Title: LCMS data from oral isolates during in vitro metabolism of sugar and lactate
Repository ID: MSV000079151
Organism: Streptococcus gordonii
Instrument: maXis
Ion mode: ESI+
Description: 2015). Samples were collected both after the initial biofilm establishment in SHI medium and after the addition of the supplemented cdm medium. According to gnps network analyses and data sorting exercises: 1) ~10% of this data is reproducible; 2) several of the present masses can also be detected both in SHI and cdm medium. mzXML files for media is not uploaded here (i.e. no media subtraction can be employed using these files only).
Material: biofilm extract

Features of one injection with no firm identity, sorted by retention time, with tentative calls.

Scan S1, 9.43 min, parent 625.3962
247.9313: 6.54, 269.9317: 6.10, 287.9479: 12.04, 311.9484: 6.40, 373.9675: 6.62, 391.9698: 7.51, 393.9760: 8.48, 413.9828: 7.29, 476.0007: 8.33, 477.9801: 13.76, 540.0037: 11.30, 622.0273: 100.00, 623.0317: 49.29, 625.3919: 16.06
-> Ion formula probably C34H57O10+. This spectrum alone may not be enough to confirm it. Much of the strong signal is not assigned to this ion.

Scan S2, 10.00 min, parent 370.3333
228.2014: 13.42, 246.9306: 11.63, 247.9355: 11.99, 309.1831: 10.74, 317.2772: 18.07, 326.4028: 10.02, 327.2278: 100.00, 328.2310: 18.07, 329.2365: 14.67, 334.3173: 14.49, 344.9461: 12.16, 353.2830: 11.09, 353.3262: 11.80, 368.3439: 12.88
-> Ion formula probably C22H44NO3+. Much of the strong signal is not assigned to this ion.

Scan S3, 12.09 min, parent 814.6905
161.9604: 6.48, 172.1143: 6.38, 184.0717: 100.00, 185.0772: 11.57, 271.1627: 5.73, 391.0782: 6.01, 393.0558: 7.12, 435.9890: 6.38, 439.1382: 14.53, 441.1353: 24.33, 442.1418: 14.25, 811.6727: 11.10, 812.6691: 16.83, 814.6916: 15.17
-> Tentatively the lipid SM 42:2;O2 (C47H93N2O6P, [M+H]+). The selected precursor is its M+1 isotope peak.

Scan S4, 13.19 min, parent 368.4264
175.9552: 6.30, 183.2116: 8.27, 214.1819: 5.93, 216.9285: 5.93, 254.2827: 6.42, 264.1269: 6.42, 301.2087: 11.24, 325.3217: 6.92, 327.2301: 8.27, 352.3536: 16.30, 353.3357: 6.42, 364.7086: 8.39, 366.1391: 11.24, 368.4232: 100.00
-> Ion formula probably C25H54N+.

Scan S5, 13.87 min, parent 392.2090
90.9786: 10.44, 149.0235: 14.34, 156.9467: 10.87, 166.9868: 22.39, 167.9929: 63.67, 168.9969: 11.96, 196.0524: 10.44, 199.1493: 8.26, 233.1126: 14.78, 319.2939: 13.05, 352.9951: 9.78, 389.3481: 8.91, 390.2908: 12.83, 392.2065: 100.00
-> Ion formula probably C22H34NOS2+. This scan alone may not settle the call.

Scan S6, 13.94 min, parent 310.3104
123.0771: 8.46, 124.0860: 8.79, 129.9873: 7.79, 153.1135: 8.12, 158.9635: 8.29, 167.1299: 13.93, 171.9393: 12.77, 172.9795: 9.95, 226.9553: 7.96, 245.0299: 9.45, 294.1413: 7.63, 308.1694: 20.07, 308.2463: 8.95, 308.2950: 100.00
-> Tentative formulas, best first: C20H40NO+ (score 0.09, explains 28%).
